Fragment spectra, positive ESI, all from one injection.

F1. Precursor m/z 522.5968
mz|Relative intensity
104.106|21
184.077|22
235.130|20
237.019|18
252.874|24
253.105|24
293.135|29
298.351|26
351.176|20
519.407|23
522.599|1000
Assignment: Tentative composition C36H76N+. This scan alone may not settle the call. Retention time: 604 s.

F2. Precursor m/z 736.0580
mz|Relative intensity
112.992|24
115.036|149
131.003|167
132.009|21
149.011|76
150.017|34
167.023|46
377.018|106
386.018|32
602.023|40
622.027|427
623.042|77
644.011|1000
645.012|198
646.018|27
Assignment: Candidate ion formulas, none certain: C33H20N3NaO14P+ 0.20. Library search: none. Retention time: 822 s.

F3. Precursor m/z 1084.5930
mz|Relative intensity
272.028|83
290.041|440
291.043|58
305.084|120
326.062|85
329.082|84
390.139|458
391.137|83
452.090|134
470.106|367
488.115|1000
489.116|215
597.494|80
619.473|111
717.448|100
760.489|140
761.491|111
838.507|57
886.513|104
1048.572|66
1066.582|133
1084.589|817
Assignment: Neutral losses: H2O to 1066.582, C12H20O10 to 760.489. No formula scored well. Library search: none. Retention time: 573 s.

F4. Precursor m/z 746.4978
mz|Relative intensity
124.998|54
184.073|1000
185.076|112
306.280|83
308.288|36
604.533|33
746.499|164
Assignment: C39H73NO10P+; most likely C39H72NO10P as [M+H]+. No structure assigned. Likely class: Glycerophospholipids. Retention time: 486 s.
Assigned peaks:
  m/z 184.073 C5H15NO4P+
  m/z 306.280 C20H36NO+
  m/z 746.499 C39H73NO10P+ precursor

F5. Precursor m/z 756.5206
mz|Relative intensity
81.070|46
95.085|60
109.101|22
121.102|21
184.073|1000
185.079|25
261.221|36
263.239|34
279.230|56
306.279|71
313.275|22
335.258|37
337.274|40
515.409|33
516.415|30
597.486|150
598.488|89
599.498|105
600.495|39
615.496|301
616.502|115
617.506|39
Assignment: Tentative composition C41H75NO9P+. Likely class: Glycerophospholipids. This scan alone may not settle the call. Retention time: 574 s.
Assigned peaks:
  m/z 81.070 C6H9+
  m/z 95.085 C7H11+
  m/z 184.073 C5H15NO4P+
  m/z 306.279 C20H36NO+

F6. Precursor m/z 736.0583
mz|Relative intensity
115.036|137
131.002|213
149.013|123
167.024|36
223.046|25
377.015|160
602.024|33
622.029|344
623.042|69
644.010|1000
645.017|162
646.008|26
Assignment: Candidate ion formulas, none certain: C20H28NNaO25P+ 0.30. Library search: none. Retention time: 127 s.

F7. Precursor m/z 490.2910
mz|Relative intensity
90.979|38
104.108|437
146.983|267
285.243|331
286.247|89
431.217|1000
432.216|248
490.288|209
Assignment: Tentatively the lipid LPC 14:0 (C22H46NO7P, [M+Na]+). Retention time: 388 s.
Assigned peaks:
  m/z 104.108 C5H14NO+
  m/z 146.983 C2H5NaO4P+
  m/z 285.243 C17H33O3+
  m/z 431.217 C19H37NaO7P+ (C3H9N lost)
  m/z 490.288 C22H46NNaO7P+ precursor

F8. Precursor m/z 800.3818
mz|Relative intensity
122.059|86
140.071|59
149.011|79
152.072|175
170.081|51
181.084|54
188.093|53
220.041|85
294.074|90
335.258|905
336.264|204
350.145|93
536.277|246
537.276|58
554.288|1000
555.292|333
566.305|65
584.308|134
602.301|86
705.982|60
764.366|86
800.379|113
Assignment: Small ions: 170.081 C8H12NO3+, 140.071 C7H10NO2+. No formula scored well. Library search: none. Retention time: 374 s.

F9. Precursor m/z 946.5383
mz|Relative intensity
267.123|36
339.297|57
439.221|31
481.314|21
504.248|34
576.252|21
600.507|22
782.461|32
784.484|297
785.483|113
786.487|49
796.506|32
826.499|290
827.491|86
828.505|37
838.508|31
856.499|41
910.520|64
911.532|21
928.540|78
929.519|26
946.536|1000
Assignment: Neutral losses: 2 H2O to 910.520, C6H10O5 to 784.484. No formula scored well. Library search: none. Retention time: 614 s.

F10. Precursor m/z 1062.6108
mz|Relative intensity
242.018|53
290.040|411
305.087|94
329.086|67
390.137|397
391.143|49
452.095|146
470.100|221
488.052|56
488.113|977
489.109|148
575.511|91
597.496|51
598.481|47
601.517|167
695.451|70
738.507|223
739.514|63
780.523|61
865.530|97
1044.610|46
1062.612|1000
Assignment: C51H94NNaO18P+; most likely C51H94NO18P as [M+Na]+. No structure assigned. This ion alone may not settle the call. Retention time: 622 s.
Assigned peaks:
  m/z 290.040 C8H14NNaO7P+
  m/z 305.087 C12H17O9+
  m/z 329.086 C14H17O9+
  m/z 601.517 C37H70NaO4+
  m/z 1062.612 C51H94NNaO18P+ precursor

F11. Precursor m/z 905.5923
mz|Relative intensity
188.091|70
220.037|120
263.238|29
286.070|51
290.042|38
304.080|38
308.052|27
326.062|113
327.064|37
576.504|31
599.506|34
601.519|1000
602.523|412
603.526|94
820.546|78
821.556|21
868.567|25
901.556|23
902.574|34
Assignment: C47H87NO13P+; most likely C47H86NO13P as [M+H]+. No structure assigned. Likely class: Glycerophospholipids. What was isolated is the M+1 isotope of that ion. Retention time: 647 s.

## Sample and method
Source given for the study: food metagenome
Instrument: maXis
Preparation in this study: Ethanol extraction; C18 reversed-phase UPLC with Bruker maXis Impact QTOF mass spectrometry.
Method: C18 RP-UPLC, Bruker maXis Impact QTOF
Material: food
Extract: ethanol
Project: ONR - Human Diet - QTOF
MassIVE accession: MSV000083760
